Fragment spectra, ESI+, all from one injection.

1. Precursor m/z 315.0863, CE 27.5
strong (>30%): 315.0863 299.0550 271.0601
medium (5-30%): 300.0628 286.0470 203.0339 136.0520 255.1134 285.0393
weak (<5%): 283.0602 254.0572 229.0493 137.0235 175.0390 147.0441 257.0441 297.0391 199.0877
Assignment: [M+H]+ of C17H14O6; probably 4'-methylchrysoeriol, COc1ccc(-c2cc(=O)c3c(O)cc(O)cc3o2)cc1OC or a near isomer. Likely class: Flavonoids.
Annotated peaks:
- m/z 315.0863 C17H15O6+ (precursor)
- m/z 300.0628 C16H12O6+•
- m/z 299.0550 C16H11O6+ (loss of CH4)
- m/z 286.0470 C15H10O6+•
- m/z 285.0393 C15H9O6+ (loss of C2H6)
- m/z 283.0602 C16H11O5+ (loss of CH4O)
- m/z 271.0601 C15H11O5+ (loss of C2H4O)
- m/z 257.0441 C14H9O5+ (loss of C3H6O)
- m/z 229.0493 C13H9O4+ (loss of C4H6O2)
- m/z 203.0339 C11H7O4+ (loss of C6H8O2)
- m/z 175.0390 C10H7O3+ (loss of C7H8O3)
- m/z 147.0441 C9H7O2+ (loss of C8H8O4)
- m/z 137.0235 C7H5O3+ (loss of C10H10O3)
- m/z 136.0520 C8H8O2+•
Ranked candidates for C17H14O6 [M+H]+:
- 4'-methylchrysoeriol, COc1ccc(-c2cc(=O)c3c(O)cc(O)cc3o2)cc1OC 0.41
- something else 0.59

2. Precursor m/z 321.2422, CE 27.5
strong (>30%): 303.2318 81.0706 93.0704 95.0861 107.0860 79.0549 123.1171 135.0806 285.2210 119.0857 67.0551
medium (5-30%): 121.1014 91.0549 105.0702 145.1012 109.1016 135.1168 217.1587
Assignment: Ion C20H33O3+, likely [M+H]+ of C20H32O3; structure open.
Annotated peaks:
- m/z 303.2318 C20H31O2+ (loss of H2O)
- m/z 285.2210 C20H29O+ (loss of 2 H2O)
- m/z 217.1587 C15H21O+ (loss of C5H12O2)
- m/z 145.1012 C11H13+ (loss of C9H20O3)
- m/z 135.1168 C10H15+ (loss of C10H18O3)
- m/z 135.0806 C9H11O+ (loss of C11H22O2)
- m/z 123.1171 C9H15+ (loss of C11H18O3)
- m/z 121.1014 C9H13+
- m/z 119.0857 C9H11+
- m/z 109.1016 C8H13+
- m/z 107.0860 C8H11+
- m/z 105.0702 C8H9+
- m/z 95.0861 C7H11+
- m/z 93.0704 C7H9+
- m/z 91.0549 C7H7+
- m/z 81.0706 C6H9+
- m/z 79.0549 C6H7+
- m/z 67.0551 C5H7+

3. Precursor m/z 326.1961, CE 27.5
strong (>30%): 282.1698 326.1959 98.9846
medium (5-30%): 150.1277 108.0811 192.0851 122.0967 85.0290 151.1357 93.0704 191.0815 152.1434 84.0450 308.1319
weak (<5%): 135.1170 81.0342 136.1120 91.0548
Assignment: Ion formula probably C17H28NO5+. The call may need more than this one scan.
Annotated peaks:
- m/z 326.1959 C17H28NO5+ (precursor)
- m/z 282.1698 C15H24NO4+ (loss of C2H4O)
- m/z 152.1434 C10H18N+ (loss of C7H10O5)
- m/z 150.1277 C10H16N+ (loss of C7H12O5)
- m/z 135.1170 C10H15+ (loss of C7H13NO5)
- m/z 122.0967 C8H12N+
- m/z 108.0811 C7H10N+
- m/z 93.0704 C7H9+
- m/z 85.0290 C4H5O2+
- m/z 84.0450 C4H6NO+
- m/z 81.0342 C5H5O+

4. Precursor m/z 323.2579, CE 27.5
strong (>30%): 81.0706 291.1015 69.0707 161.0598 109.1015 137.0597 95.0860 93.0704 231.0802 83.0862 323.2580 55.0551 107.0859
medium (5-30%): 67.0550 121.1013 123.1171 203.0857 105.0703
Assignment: Ion C20H35O3+, likely [M+H]+ of C20H34O3; structure open.
Annotated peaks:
- m/z 323.2580 C20H35O3+ (precursor)
- m/z 137.0597 C8H9O2+ (loss of C12H26O)
- m/z 123.1171 C9H15+
- m/z 121.1013 C9H13+
- m/z 109.1015 C8H13+
- m/z 107.0859 C8H11+
- m/z 105.0703 C8H9+
- m/z 95.0860 C7H11+
- m/z 93.0704 C7H9+
- m/z 83.0862 C6H11+
- m/z 81.0706 C6H9+
- m/z 69.0707 C5H9+
- m/z 67.0550 C5H7+
- m/z 55.0551 C4H7+

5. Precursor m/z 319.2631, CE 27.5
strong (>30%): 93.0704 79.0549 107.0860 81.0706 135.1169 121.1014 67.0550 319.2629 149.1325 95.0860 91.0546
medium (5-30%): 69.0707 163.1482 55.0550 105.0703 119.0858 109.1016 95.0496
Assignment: A weak lead: FA 20:3;O methyl ester, C21H36O3, [M+H-H2O]+.
Annotated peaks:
- m/z 319.2629 C21H35O2+ (precursor)
- m/z 163.1482 C12H19+ (loss of C9H16O2)
- m/z 149.1325 C11H17+ (loss of C10H18O2)
- m/z 135.1169 C10H15+ (loss of C11H20O2)
- m/z 121.1014 C9H13+ (loss of C12H22O2)
- m/z 119.0858 C9H11+
- m/z 109.1016 C8H13+
- m/z 107.0860 C8H11+
- m/z 105.0703 C8H9+
- m/z 95.0860 C7H11+
- m/z 95.0496 C6H7O+
- m/z 93.0704 C7H9+
- m/z 91.0546 C7H7+
- m/z 81.0706 C6H9+
- m/z 79.0549 C6H7+
- m/z 69.0707 C5H9+
- m/z 67.0550 C5H7+
- m/z 55.0550 C4H7+

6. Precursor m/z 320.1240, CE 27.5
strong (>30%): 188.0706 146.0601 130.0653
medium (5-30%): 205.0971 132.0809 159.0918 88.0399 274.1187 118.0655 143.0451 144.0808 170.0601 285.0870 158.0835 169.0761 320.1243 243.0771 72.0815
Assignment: Tentatively NC(CC(=O)NC(Cc1c[nH]c2ccccc12)C(=O)O)C(=O)O or a related isomer (C15H17N3O5, [M+H]+). Likely class: Carboxylic acids and derivatives.
Annotated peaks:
- m/z 320.1243 C15H18N3O5+ (precursor)
- m/z 285.0870 C15H13N2O4+ (loss of H2O + NH3)
- m/z 274.1187 C14H16N3O3+ (loss of CH2O2)
- m/z 243.0771 C13H11N2O3+ (loss of C2H7NO2)
- m/z 205.0971 C11H13N2O2+ (loss of C4H5NO3)
- m/z 188.0706 C11H10NO2+ (loss of C4H8N2O3)
- m/z 170.0601 C11H8NO+ (loss of C4H10N2O4)
- m/z 169.0761 C11H9N2+ (loss of C4H9NO5)
- m/z 159.0918 C10H11N2+ (loss of C5H7NO5)
- m/z 146.0601 C9H8NO+ (loss of C6H10N2O4)
- m/z 144.0808 C10H10N+ (loss of C5H8N2O5)
- m/z 143.0451 C5H7N2O3+ (loss of C10H11NO2)
- m/z 132.0809 C9H10N+ (loss of C6H8N2O5)
- m/z 130.0653 C9H8N+ (loss of C6H10N2O5)
- m/z 118.0655 C8H8N+
- m/z 88.0399 C3H6NO2+
- m/z 72.0815 C4H10N+
Ranked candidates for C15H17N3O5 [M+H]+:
- NC(CC(=O)NC(Cc1c[nH]c2ccccc12)C(=O)O)C(=O)O 0.40
- aspartyltryptophan, NC(CC(=O)O)C(=O)NC(Cc1c[nH]c2ccccc12)C(=O)O 0.21
- something else 0.39

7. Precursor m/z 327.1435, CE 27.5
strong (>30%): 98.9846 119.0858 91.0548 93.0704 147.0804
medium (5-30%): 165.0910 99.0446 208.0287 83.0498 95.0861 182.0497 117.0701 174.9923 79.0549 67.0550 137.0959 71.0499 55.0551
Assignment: Ion formula probably C16H23O7+.
Annotated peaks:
- m/z 165.0910 C10H13O2+ (loss of C6H10O5)
- m/z 147.0804 C10H11O+ (loss of C6H12O6)
- m/z 137.0959 C9H13O+ (loss of C7H10O6)
- m/z 119.0858 C9H11+
- m/z 117.0701 C9H9+
- m/z 99.0446 C5H7O2+
- m/z 95.0861 C7H11+
- m/z 93.0704 C7H9+
- m/z 91.0548 C7H7+
- m/z 83.0498 C5H7O+
- m/z 79.0549 C6H7+
- m/z 71.0499 C4H7O+
- m/z 67.0550 C5H7+
- m/z 55.0551 C4H7+

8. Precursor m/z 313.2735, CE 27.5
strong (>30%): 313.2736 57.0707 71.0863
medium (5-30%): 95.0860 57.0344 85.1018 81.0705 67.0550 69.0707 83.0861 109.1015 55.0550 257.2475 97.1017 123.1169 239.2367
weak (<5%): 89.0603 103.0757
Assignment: Probably MG 16:0, C19H38O4, as [M+H-H2O]+.
Annotated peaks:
- m/z 313.2736 C19H37O3+ (precursor)
- m/z 257.2475 C16H33O2+ (loss of C3H4O)
- m/z 239.2367 C16H31O+ (loss of C3H6O2)
- m/z 123.1169 C9H15+ (loss of C10H22O3)
- m/z 109.1015 C8H13+
- m/z 97.1017 C7H13+
- m/z 95.0860 C7H11+
- m/z 85.1018 C6H13+
- m/z 83.0861 C6H11+
- m/z 81.0705 C6H9+
- m/z 71.0863 C5H11+
- m/z 69.0707 C5H9+
- m/z 67.0550 C5H7+
- m/z 57.0707 C4H9+
- m/z 57.0344 C3H5O+
- m/z 55.0550 C4H7+

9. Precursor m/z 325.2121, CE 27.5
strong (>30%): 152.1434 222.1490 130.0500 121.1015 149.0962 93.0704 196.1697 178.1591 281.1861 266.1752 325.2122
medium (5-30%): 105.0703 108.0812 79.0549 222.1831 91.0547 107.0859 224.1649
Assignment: Ion C17H29N2O4+, likely [M+H]+ of C17H28N2O4; structure open.
Annotated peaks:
- m/z 325.2122 C17H29N2O4+ (precursor)
- m/z 281.1861 C15H25N2O3+ (loss of C2H4O)
- m/z 266.1752 C15H24NO3+ (loss of C2H5NO)
- m/z 224.1649 C13H22NO2+ (loss of C4H7NO2)
- m/z 222.1490 C13H20NO2+ (loss of C4H9NO2)
- m/z 196.1697 C12H22NO+ (loss of C5H7NO3)
- m/z 178.1591 C12H20N+ (loss of C5H9NO4)
- m/z 152.1434 C10H18N+ (loss of C7H11NO4)
- m/z 149.0962 C10H13O+ (loss of C7H16N2O3)
- m/z 130.0500 C5H8NO3+ (loss of C12H21NO)
- m/z 121.1015 C9H13+
- m/z 108.0812 C7H10N+
- m/z 107.0859 C8H11+
- m/z 105.0703 C8H9+
- m/z 93.0704 C7H9+
- m/z 91.0547 C7H7+
- m/z 79.0549 C6H7+

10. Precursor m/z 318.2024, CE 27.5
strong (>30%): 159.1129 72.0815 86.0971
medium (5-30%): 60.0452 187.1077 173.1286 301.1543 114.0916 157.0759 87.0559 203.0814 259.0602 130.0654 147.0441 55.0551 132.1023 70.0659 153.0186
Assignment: Tentatively Ser-Val-Leu, CC(C)CC(NC(=O)C(NC(=O)C(N)CO)C(C)C)C(=O)O or a related isomer (C14H27N3O5, [M+H]+). Likely class: Carboxylic acids and derivatives.
Annotated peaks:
- m/z 187.1077 C8H15N2O3+ (loss of C6H13NO2)
- m/z 173.1286 C8H17N2O2+ (loss of C6H11NO3)
- m/z 159.1129 C7H15N2O2+ (loss of C7H13NO3)
- m/z 157.0759 C10H9N2+ (loss of C4H19NO5)
- m/z 153.0186 C7H5O4+ (loss of C7H23N3O)
- m/z 147.0441 C9H7O2+ (loss of C5H21N3O3)
- m/z 132.1023 C6H14NO2+ (loss of C8H14N2O3)
- m/z 130.0654 C9H8N+ (loss of C5H20N2O5)
- m/z 114.0916 C6H12NO+
- m/z 87.0559 C3H7N2O+
- m/z 86.0971 C5H12N+
- m/z 72.0815 C4H10N+
- m/z 70.0659 C4H8N+
- m/z 60.0452 C2H6NO+
- m/z 55.0551 C4H7+
Ranked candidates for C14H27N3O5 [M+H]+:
- Ser-Val-Ile, CCC(C)C(NC(=O)C(NC(=O)C(N)CO)C(C)C)C(=O)O 0.20
- Ser-Val-Leu, CC(C)CC(NC(=O)C(NC(=O)C(N)CO)C(C)C)C(=O)O 0.15
- Ser-Leu-Val, CC(C)CC(NC(=O)C(N)CO)C(=O)NC(C(=O)O)C(C)C 0.07
- something else 0.58

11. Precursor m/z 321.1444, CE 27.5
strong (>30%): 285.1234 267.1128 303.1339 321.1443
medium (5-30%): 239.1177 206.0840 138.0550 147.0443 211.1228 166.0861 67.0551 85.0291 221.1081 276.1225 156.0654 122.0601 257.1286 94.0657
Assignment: Tentatively Cc1ncc(CO)c(Cc2nc(C)c(O)c(CO)c2CO)c1O or a related isomer (C16H20N2O5, [M+H]+). Likely class: Pyridines and derivatives.
Annotated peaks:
- m/z 321.1443 C16H21N2O5+ (precursor)
- m/z 303.1339 C16H19N2O4+ (loss of H2O)
- m/z 285.1234 C16H17N2O3+ (loss of 2 H2O)
- m/z 276.1225 C15H18NO4+ (loss of CH3NO)
- m/z 267.1128 C16H15N2O2+ (loss of 3 H2O)
- m/z 257.1286 C15H17N2O2+ (loss of CH2O2 + H2O)
- m/z 239.1177 C15H15N2O+ (loss of CH6O4)
- m/z 221.1081 C15H13N2+ (loss of CH8O5)
- m/z 211.1228 C14H15N2+ (loss of C2H6O5)
- m/z 206.0840 C14H10N2+•
- m/z 166.0861 C9H12NO2+ (loss of C7H9NO3)
- m/z 156.0654 C7H10NO3+ (loss of C9H11NO2)
- m/z 147.0443 C9H7O2+ (loss of C7H14N2O3)
- m/z 138.0550 C7H8NO2+ (loss of C9H13NO3)
- m/z 122.0601 C7H8NO+ (loss of C9H13NO4)
- m/z 94.0657 C6H8N+
- m/z 85.0291 C4H5O2+
- m/z 67.0551 C5H7+
Ranked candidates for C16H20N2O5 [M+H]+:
- Cc1ncc(CO)c(Cc2nc(C)c(O)c(CO)c2CO)c1O 0.32
- Cc1ncc(CO)c(CO)c1Oc1c(C)ncc(CO)c1CO 0.05
- Cc1ncc(Cc2nc(C)c(O)c(CO)c2CO)c(CO)c1O 0.04
- something else 0.59

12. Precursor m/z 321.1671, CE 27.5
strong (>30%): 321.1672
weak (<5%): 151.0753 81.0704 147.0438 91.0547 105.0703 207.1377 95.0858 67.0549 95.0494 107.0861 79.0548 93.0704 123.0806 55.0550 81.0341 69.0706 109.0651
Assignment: Ion C16H26NaO5+, likely [M+Na]+ of C16H26O5; structure open.
Annotated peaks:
- m/z 321.1672 C16H26NaO5+ (precursor)
- m/z 207.1377 C13H19O2+ (loss of C3H7NaO3)
- m/z 151.0753 C9H11O2+ (loss of C7H15NaO3)
- m/z 147.0438 C9H7O2+ (loss of C7H19NaO3)
- m/z 123.0806 C8H11O+ (loss of C8H15NaO4)
- m/z 109.0651 C7H9O+
- m/z 107.0861 C8H11+
- m/z 105.0703 C8H9+
- m/z 95.0858 C7H11+
- m/z 95.0494 C6H7O+
- m/z 93.0704 C7H9+
- m/z 91.0547 C7H7+
- m/z 81.0704 C6H9+
- m/z 81.0341 C5H5O+
- m/z 79.0548 C6H7+
- m/z 69.0706 C5H9+
- m/z 67.0549 C5H7+
- m/z 55.0550 C4H7+
Ranked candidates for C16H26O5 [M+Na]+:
- Artemether, COC1OC2OC3(C)CCC4C(C)CCC(C1C)C24OO3 0.15
- CC1CCC2C(C)C(O)OC3OC4(C)CCC1C32COO4 0.13
- CC1CCC2(C)C(C)C(O)OC3OC4(C)CCC1C32OO4 0.09
- something else 0.63

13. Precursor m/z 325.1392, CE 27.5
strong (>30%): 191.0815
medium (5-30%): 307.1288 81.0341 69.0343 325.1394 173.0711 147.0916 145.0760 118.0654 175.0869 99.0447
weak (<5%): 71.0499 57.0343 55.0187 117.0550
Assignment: [M+H]+ of C15H20N2O6, probably Quinoxalinedione + 2Methyl +, Cc1cc2[nH]c(=O)c(=O)n(CC(O)C(O)C(O)CO)c2cc1C. Likely class: Diazanaphthalenes.
Annotated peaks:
- m/z 325.1394 C15H21N2O6+ (precursor)
- m/z 307.1288 C15H19N2O5+ (loss of H2O)
- m/z 191.0815 C10H11N2O2+ (piece *n1c(=O)c(=O)[nH]c2cc(C)c(C)cc21)
- m/z 175.0869 C10H11N2O+ (loss of C5H10O5)
- m/z 173.0711 C10H9N2O+ (loss of C5H12O5)
- m/z 147.0916 C9H11N2+ (loss of C6H10O6)
- m/z 145.0760 C9H9N2+ (loss of C6H12O6)
- m/z 118.0654 C8H8N+
- m/z 99.0447 C5H7O2+
- m/z 81.0341 C5H5O+
- m/z 71.0499 C4H7O+
- m/z 69.0343 C4H5O+
Ranked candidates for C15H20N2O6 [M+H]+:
- Quinoxalinedione + 2Methyl +, Cc1cc2[nH]c(=O)c(=O)n(CC(O)C(O)C(O)CO)c2cc1C 0.76
- Cc1cc2[nH]c(=O)c(=O)[nH]c2c(CC(O)C(O)C(O)CO)c1C 0.05
- something else 0.19

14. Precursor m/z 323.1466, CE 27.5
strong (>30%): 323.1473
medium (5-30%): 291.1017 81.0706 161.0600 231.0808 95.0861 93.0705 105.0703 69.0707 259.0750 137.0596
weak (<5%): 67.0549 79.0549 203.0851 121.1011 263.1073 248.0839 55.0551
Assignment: By mass alone: 121.1011 C9H13+, 105.0703 C8H9+, 95.0861 C7H11+.

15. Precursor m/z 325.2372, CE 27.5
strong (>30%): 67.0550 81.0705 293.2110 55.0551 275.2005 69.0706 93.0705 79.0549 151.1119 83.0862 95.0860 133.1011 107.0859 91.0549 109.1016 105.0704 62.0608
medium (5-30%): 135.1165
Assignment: A weak lead: FA 18:3;O2 methyl ester, C19H32O4, [M+H]+.
Annotated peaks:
- m/z 293.2110 C18H29O3+ (loss of CH4O)
- m/z 275.2005 C18H27O2+ (loss of CH6O2)
- m/z 151.1119 C10H15O+ (loss of C9H18O3)
- m/z 135.1165 C10H15+ (loss of C9H18O4)
- m/z 133.1011 C10H13+ (loss of C9H20O4)
- m/z 109.1016 C8H13+
- m/z 107.0859 C8H11+
- m/z 105.0704 C8H9+
- m/z 95.0860 C7H11+
- m/z 93.0705 C7H9+
- m/z 91.0549 C7H7+
- m/z 83.0862 C6H11+
- m/z 81.0705 C6H9+
- m/z 79.0549 C6H7+
- m/z 69.0706 C5H9+
- m/z 67.0550 C5H7+
- m/z 55.0551 C4H7+

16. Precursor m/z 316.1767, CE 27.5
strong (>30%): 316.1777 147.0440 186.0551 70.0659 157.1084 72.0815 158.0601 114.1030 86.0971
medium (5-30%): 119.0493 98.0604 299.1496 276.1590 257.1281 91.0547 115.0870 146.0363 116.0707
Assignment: Ion formula probably C16H22N5O2+.
Annotated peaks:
- m/z 316.1777 C16H22N5O2+ (precursor)
- m/z 299.1496 C16H19N4O2+ (loss of NH3)
- m/z 276.1590 C14H20N4O2+•
- m/z 257.1281 C15H17N2O2+ (loss of CH5N3)
- m/z 186.0551 C11H8NO2+ (loss of C5H14N4)
- m/z 158.0601 C10H8NO+ (loss of C6H14N4O)
- m/z 157.1084 C6H13N4O+ (loss of C10H9NO)
- m/z 147.0440 C9H7O2+ (loss of C7H15N5)
- m/z 146.0363 C9H6O2+•
- m/z 119.0493 C8H7O+ (loss of C8H15N5O)
- m/z 116.0707 C5H10NO2+
- m/z 115.0870 C5H11N2O+
- m/z 114.1030 C5H12N3+
- m/z 98.0604 C5H8NO+
- m/z 91.0547 C7H7+
- m/z 86.0971 C5H12N+
- m/z 72.0815 C4H10N+
- m/z 70.0659 C4H8N+

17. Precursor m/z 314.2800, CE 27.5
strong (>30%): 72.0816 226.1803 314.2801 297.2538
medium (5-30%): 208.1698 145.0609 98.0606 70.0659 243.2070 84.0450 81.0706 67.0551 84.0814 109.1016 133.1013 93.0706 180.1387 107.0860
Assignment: Ion C17H36N3O2+, likely [M+H]+ of C17H35N3O2; structure open.
Annotated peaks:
- m/z 314.2801 C17H36N3O2+ (precursor)
- m/z 297.2538 C17H33N2O2+ (loss of NH3)
- m/z 243.2070 C13H27N2O2+ (loss of C4H9N)
- m/z 226.1803 C13H24NO2+ (loss of C4H12N2)
- m/z 133.1013 C10H13+ (loss of C7H23N3O2)
- m/z 109.1016 C8H13+
- m/z 107.0860 C8H11+
- m/z 98.0606 C5H8NO+
- m/z 93.0706 C7H9+
- m/z 84.0814 C5H10N+
- m/z 84.0450 C4H6NO+
- m/z 81.0706 C6H9+
- m/z 72.0816 C4H10N+
- m/z 70.0659 C4H8N+
- m/z 67.0551 C5H7+

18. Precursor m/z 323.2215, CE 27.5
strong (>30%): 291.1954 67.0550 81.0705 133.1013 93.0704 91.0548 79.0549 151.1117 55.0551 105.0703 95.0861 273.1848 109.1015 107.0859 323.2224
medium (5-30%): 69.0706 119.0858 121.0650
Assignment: A weak lead: FA 18:4;O2 methyl ester, C19H30O4, [M+H]+.
Annotated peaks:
- m/z 323.2224 C19H31O4+ (precursor)
- m/z 291.1954 C18H27O3+ (loss of CH4O)
- m/z 273.1848 C18H25O2+ (loss of CH6O2)
- m/z 151.1117 C10H15O+ (loss of C9H16O3)
- m/z 133.1013 C10H13+ (loss of C9H18O4)
- m/z 121.0650 C8H9O+
- m/z 119.0858 C9H11+
- m/z 109.1015 C8H13+
- m/z 107.0859 C8H11+
- m/z 105.0703 C8H9+
- m/z 95.0861 C7H11+
- m/z 93.0704 C7H9+
- m/z 91.0548 C7H7+
- m/z 81.0705 C6H9+
- m/z 79.0549 C6H7+
- m/z 69.0706 C5H9+
- m/z 67.0550 C5H7+
- m/z 55.0551 C4H7+

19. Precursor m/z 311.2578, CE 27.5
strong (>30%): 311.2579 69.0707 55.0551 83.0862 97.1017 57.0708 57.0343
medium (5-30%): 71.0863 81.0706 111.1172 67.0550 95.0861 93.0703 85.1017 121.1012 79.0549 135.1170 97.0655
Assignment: A weak lead: MG 16:1, C19H36O4, [M+H-H2O]+.
Annotated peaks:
- m/z 311.2579 C19H35O3+ (precursor)
- m/z 135.1170 C10H15+ (loss of C9H20O3)
- m/z 121.1012 C9H13+ (loss of C10H22O3)
- m/z 111.1172 C8H15+
- m/z 97.1017 C7H13+
- m/z 97.0655 C6H9O+
- m/z 95.0861 C7H11+
- m/z 93.0703 C7H9+
- m/z 85.1017 C6H13+
- m/z 83.0862 C6H11+
- m/z 81.0706 C6H9+
- m/z 79.0549 C6H7+
- m/z 71.0863 C5H11+
- m/z 69.0707 C5H9+
- m/z 67.0550 C5H7+
- m/z 57.0708 C4H9+
- m/z 57.0343 C3H5O+
- m/z 55.0551 C4H7+

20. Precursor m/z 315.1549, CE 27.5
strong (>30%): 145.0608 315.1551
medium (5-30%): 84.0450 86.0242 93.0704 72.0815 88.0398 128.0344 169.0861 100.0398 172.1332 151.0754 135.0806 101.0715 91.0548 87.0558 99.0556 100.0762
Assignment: Ion formula probably C14H23N2O6+.
Annotated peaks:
- m/z 315.1551 C14H23N2O6+ (precursor)
- m/z 172.1332 C9H18NO2+ (loss of C5H5NO4)
- m/z 169.0861 C9H13O3+ (loss of C5H10N2O3)
- m/z 151.0754 C9H11O2+ (loss of C5H12N2O4)
- m/z 145.0608 C5H9N2O3+ (loss of C9H14O3)
- m/z 135.0806 C9H11O+ (loss of C5H12N2O5)
- m/z 128.0344 C5H6NO3+ (loss of C9H17NO3)
- m/z 101.0715 C4H9N2O+
- m/z 100.0762 C5H10NO+
- m/z 100.0398 C4H6NO2+
- m/z 99.0556 C4H7N2O+
- m/z 93.0704 C7H9+
- m/z 91.0548 C7H7+
- m/z 88.0398 C3H6NO2+
- m/z 87.0558 C3H7N2O+
- m/z 86.0242 C3H4NO2+
- m/z 84.0450 C4H6NO+
- m/z 72.0815 C4H10N+

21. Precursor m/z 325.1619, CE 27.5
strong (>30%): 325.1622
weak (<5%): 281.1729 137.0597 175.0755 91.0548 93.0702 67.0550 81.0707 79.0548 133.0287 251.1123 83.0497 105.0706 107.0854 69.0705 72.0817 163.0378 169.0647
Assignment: Ion C15H26NaO6+, likely [M+Na]+ of C15H26O6; structure open.
Annotated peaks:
- m/z 325.1622 C15H26NaO6+ (precursor)
- m/z 281.1729 C14H26NaO4+ (loss of CO2)
- m/z 175.0755 C11H11O2+ (loss of C4H15NaO4)
- m/z 169.0647 C12H9O+ (loss of C3H17NaO5)
- m/z 137.0597 C8H9O2+ (loss of C7H17NaO4)
- m/z 133.0287 C8H5O2+ (loss of C7H21NaO4)
- m/z 107.0854 C8H11+
- m/z 105.0706 C8H9+
- m/z 93.0702 C7H9+
- m/z 91.0548 C7H7+
- m/z 83.0497 C5H7O+
- m/z 81.0707 C6H9+
- m/z 79.0548 C6H7+
- m/z 69.0705 C5H9+
- m/z 67.0550 C5H7+

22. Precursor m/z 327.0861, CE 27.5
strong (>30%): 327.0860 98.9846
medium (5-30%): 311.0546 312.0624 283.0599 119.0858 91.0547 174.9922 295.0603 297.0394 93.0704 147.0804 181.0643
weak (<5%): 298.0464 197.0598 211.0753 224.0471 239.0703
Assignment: Ion formula probably C18H15O6+.

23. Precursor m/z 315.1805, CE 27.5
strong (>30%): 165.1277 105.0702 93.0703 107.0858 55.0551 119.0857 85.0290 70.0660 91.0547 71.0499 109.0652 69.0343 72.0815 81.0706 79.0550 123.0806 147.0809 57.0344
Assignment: By mass alone: 165.1277 C11H17O+, 123.0806 C8H11O+, 119.0857 C9H11+, 109.0652 C7H9O+, 107.0858 C8H11+, 105.0702 C8H9+, 93.0703 C7H9+, 91.0547 C7H7+, 85.0290 C4H5O2+. Often a marker: 91.0547 (benzyl or tropylium); isomers are possible.

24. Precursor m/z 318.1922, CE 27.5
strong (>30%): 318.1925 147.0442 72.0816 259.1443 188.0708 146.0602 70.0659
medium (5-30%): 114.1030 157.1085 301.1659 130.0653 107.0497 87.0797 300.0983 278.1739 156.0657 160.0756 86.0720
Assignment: Neutral losses: NH3 to 301.1659. By mass alone: 157.1085 C6H13N4O+, 156.0657 C7H10NO3+, 114.1030 C5H12N3+, 107.0497 C7H7O+.

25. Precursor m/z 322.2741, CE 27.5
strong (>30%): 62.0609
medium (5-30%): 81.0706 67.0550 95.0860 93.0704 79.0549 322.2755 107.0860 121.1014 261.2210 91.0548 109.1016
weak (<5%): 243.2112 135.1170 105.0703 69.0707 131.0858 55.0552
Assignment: A weak lead: NAE 18:3, C20H35NO2, [M+H]+.
Annotated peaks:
- m/z 322.2755 C20H36NO2+ (precursor)
- m/z 261.2210 C18H29O+ (loss of C2H7NO)
- m/z 243.2112 C18H27+ (loss of C2H9NO2)
- m/z 135.1170 C10H15+ (loss of C10H21NO2)
- m/z 121.1014 C9H13+
- m/z 109.1016 C8H13+
- m/z 107.0860 C8H11+
- m/z 105.0703 C8H9+
- m/z 95.0860 C7H11+
- m/z 93.0704 C7H9+
- m/z 91.0548 C7H7+
- m/z 81.0706 C6H9+
- m/z 79.0549 C6H7+
- m/z 67.0550 C5H7+
- m/z 62.0609 C2H8NO+

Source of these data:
Source given for the study: Albizia julibrissin
Instrument: Q Exactive
Title: Reference metabolome of Albizia julibrissin, several tissues, redundant spectra removed
